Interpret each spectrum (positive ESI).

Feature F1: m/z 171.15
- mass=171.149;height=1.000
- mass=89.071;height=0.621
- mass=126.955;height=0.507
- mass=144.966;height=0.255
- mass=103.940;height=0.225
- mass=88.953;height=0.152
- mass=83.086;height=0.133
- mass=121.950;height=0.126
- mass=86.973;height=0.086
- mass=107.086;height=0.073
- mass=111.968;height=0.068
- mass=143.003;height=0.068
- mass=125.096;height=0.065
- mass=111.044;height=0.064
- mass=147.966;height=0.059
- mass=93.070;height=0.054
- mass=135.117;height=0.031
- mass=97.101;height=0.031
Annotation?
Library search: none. No formula scored well. Elutes at 0.9 min.

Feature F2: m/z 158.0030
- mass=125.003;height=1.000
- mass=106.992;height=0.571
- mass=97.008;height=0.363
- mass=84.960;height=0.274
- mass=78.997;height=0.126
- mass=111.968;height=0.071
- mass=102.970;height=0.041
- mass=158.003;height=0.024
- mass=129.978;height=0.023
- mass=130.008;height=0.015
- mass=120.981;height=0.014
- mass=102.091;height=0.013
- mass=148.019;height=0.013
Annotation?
Reads as calcium adduct ion (CaC6H4N3+). Confidence 0.67. Elutes at 0.9 min.

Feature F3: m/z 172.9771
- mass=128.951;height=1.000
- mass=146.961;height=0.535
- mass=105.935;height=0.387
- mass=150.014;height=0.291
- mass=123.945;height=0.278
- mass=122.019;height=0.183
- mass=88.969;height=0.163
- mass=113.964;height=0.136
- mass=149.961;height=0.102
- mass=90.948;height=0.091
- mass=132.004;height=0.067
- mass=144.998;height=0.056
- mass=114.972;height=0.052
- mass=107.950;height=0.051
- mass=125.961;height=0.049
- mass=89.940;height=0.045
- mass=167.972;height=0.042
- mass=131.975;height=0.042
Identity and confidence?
Likely inorganic or metal-containing ion. Confidence 0.80. Elutes at 0.9 min.

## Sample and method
Acquired on: Q Exactive
Sample metadata: run type: blank
Data set: Coral Reef DOM - HRAMP
